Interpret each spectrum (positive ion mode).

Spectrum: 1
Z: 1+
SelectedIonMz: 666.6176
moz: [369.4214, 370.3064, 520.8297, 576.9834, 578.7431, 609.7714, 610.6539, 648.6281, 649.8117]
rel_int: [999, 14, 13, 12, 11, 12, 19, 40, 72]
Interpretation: Ion formula C45H80NO2+; adduct and structure open. This scan alone may not settle the call. Much of the strong signal is not assigned to this ion. Elutes at 72.7 min.

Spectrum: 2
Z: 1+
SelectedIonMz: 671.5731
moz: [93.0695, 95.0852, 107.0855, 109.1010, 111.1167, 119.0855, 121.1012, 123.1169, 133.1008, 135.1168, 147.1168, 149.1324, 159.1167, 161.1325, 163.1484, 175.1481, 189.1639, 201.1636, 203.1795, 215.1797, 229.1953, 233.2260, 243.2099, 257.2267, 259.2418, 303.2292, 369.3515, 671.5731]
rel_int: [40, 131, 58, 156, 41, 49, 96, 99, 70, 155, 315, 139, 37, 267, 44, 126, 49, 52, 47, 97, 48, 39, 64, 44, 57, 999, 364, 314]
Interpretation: A weak lead: CE 18:2, C45H76O2, [M+Na]+. Elutes at 72.7 min.
Peak assignments: 93.0695 = C7H9+ | 95.0852 = C7H11+ | 107.0855 = C8H11+ | 109.1010 = C8H13+ | 111.1167 = C8H15+ | 119.0855 = C9H11+ | 121.1012 = C9H13+ | 123.1169 = C9H15+ | 133.1008 = C10H13+ | 135.1168 = C10H15+ | 147.1168 = C11H15+ | 149.1324 = C11H17+ | 161.1325 = C12H17+ | 163.1484 = C12H19+ | 175.1481 = C13H19+ | 189.1639 = C14H21+ | 201.1636 = C15H21+ | 203.1795 = C15H23+ | 215.1797 = C16H23+ | 229.1953 = C17H25+ | 243.2099 = C18H27+ | 257.2267 = C19H29+ | 259.2418 = C19H31+ | 303.2292 = C18H32NaO2+ | 369.3515 = C27H45+ | 671.5731 = C45H76NaO2+ (precursor)

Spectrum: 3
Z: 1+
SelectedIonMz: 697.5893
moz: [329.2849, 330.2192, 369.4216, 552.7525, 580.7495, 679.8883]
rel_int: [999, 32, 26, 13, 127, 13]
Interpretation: Ion C47H78NaO2+, likely [M+Na]+ of C47H78O2; structure open. This scan alone may not settle the call. Elutes at 72.8 min.
Peak assignments: 329.2849 = C23H37O+

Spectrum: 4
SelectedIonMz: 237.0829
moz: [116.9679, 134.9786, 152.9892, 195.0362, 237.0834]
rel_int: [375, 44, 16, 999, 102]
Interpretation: Likely calcium adduct ion: CaC8H21O3S+. Elutes at 72.8 min.

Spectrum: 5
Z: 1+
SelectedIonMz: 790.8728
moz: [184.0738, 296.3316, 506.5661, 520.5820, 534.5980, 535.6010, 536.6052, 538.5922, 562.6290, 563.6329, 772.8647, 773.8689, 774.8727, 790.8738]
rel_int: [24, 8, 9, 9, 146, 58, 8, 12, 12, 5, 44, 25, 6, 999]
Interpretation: [M+H]+ of C54H111NO; a weak lead is N,N-dioctadecyloctadecan-1-amine oxide, CCCCCCCCCCCCCCCCCC[N+]([O-])(CCCCCCCCCCCCCCCCCC)CCCCCCCCCCCCCCCCCC or something close to it. Elutes at 73.0 min.
Ranked candidates for C54H111NO [M+H]+: N,N-dioctadecyloctadecan-1-amine oxide, CCCCCCCCCCCCCCCCCC[N+]([O-])(CCCCCCCCCCCCCCCCCC)CCCCCCCCCCCCCCCCCC 60% | other 40%
Peak assignments: 296.3316 = C20H42N+ | 506.5661 = C35H72N+ | 520.5820 = C36H74N+ | 534.5980 = C37H76N+ | 538.5922 = C36H76NO+ | 562.6290 = C39H80N+ | 772.8647 = C54H110N+ loss of H2O | 790.8738 = C54H112NO+ (precursor)

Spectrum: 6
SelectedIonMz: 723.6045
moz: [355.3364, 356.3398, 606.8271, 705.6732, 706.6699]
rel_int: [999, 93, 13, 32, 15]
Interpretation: A weak lead: CE 22:4, C49H80O2, [M+Na]+. This scan alone may not settle the call. Elutes at 73.0 min.
Peak assignments: 355.3364 = C26H43+

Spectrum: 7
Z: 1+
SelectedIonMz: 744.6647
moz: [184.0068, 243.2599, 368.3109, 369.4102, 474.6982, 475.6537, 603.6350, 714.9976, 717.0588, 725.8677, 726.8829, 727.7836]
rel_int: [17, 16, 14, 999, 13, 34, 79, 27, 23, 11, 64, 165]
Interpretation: A weak lead: CE 24:5, C51H82O2, [M+NH4]+. This scan alone may not settle the call. Elutes at 73.1 min.
Peak assignments: 369.4102 = C25H53O+

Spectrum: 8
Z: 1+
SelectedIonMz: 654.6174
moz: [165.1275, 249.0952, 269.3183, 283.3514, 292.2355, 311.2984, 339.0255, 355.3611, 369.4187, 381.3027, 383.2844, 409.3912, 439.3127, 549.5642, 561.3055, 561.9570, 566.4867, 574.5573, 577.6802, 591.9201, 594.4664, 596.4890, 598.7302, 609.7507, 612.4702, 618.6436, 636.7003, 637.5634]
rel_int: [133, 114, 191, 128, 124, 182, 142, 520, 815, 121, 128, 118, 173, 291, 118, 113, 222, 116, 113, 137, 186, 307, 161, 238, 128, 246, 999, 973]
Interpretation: Tentative composition C44H80NO2+. This scan alone may not settle the call. Elutes at 73.1 min.

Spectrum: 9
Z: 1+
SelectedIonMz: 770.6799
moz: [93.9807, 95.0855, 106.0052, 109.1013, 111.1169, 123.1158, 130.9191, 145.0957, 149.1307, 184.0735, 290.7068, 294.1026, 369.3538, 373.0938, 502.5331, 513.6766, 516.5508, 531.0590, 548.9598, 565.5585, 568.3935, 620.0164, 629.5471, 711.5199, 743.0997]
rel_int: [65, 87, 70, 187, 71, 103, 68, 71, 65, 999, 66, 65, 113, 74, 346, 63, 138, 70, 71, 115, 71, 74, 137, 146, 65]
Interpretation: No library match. No formula scored well. Fragments with one fitting formula: 111.1169 C8H15+, 109.1013 C8H13+, 95.0855 C7H11+. Elutes at 73.2 min.

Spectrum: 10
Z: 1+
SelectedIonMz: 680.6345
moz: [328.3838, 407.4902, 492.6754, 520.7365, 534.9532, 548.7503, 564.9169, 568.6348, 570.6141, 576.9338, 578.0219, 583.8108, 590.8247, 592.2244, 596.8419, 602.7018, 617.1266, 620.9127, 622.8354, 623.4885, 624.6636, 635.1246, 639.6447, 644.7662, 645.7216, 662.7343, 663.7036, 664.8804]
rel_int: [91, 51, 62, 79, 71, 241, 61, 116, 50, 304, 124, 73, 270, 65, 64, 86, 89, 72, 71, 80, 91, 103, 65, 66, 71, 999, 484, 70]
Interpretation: Reads as inorganic or metal-containing ion. Elutes at 73.3 min.

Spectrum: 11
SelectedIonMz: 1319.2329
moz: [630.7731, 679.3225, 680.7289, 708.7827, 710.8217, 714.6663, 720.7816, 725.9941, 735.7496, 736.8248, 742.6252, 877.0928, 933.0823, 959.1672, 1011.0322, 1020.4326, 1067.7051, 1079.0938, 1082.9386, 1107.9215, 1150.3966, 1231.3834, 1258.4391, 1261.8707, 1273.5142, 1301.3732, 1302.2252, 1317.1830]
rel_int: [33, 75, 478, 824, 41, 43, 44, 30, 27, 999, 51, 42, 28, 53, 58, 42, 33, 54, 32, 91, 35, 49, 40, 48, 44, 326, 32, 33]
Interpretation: Ion formula C90H160NO4+; adduct and structure open. This ion alone may not settle the call. Much of the strong signal is not assigned to this ion. Elutes at 73.3 min.

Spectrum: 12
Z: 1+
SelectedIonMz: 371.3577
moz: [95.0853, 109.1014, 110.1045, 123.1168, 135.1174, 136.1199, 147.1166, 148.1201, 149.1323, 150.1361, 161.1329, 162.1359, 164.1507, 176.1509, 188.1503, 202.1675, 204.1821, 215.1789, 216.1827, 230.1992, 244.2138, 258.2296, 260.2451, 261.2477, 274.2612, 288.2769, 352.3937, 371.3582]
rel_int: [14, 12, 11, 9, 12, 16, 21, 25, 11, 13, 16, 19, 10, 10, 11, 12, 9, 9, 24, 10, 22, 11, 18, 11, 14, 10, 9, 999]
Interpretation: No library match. No formula scored well. Fragments with one fitting formula: 161.1329 C12H17+, 149.1323 C11H17+, 147.1166 C11H15+, 135.1174 C10H15+, 123.1168 C9H15+, 109.1014 C8H13+, 95.0853 C7H11+. Elutes at 73.4 min.

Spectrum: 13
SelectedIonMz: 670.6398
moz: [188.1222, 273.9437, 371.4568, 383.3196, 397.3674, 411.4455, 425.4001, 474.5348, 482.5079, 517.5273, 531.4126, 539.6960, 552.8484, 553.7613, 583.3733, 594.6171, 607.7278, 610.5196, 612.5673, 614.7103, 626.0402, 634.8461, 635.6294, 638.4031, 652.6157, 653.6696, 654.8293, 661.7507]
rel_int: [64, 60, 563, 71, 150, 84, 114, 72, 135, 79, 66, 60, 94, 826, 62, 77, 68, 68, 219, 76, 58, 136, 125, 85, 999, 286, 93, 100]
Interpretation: Reads as inorganic or metal-containing ion. Elutes at 73.4 min.

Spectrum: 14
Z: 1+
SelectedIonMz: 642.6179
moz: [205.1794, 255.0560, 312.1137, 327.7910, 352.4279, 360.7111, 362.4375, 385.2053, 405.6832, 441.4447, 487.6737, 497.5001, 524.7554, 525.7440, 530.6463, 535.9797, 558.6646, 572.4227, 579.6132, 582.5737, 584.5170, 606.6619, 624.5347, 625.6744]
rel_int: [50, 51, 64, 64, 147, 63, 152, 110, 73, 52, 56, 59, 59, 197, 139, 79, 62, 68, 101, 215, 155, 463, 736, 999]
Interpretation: Tentative composition C43H80NO2+. Elutes at 73.5 min.

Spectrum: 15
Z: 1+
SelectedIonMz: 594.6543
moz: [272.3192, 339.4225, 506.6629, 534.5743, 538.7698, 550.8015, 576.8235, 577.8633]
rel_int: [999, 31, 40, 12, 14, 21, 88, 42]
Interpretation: Ion formula C40H84NO+; adduct and structure open. This scan alone may not settle the call. Elutes at 73.5 min.

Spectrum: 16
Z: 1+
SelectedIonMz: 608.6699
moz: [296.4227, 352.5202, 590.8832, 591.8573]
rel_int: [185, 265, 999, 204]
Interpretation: Tentative composition C41H86NO+. This scan alone may not settle the call. Elutes at 73.6 min.

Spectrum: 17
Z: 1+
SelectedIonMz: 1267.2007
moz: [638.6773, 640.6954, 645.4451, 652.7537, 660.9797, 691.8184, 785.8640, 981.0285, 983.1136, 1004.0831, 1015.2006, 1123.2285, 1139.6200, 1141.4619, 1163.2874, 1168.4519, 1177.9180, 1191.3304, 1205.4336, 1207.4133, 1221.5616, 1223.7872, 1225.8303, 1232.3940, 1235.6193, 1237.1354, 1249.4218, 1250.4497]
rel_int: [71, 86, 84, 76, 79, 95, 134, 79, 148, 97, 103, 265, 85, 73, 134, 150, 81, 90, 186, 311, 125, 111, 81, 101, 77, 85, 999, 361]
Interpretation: Tentative composition C86H156NO4+. This ion alone may not settle the call. Elutes at 73.6 min.

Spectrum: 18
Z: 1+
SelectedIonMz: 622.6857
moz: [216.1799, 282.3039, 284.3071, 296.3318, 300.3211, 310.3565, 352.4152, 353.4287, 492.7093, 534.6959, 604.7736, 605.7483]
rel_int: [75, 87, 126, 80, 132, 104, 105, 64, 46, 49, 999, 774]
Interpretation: Tentative composition C42H88NO+. This scan alone may not settle the call. Elutes at 73.7 min.

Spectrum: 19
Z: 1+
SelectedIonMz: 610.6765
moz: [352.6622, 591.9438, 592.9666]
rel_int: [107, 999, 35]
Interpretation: Reads as inorganic or metal-containing ion. This scan alone may not settle the call. Elutes at 73.7 min.

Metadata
Species: Homo sapiens
Mass spectrometer: LTQ Orbitrap Velos
Study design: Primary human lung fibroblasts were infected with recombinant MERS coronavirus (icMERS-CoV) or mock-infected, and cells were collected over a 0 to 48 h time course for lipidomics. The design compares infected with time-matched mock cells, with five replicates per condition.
Preparation in this study: MPLEx chloroform/methanol extraction of cells; lipid (organic) phase dried and analysed by LC-MS/MS on an LTQ Orbitrap Velos, HSS T3 column, positive mode.
Material: primary lung fibroblasts
Time: 0 h
Method: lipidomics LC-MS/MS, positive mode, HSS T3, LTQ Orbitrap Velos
Treatment: mock infection (no virus)
Project: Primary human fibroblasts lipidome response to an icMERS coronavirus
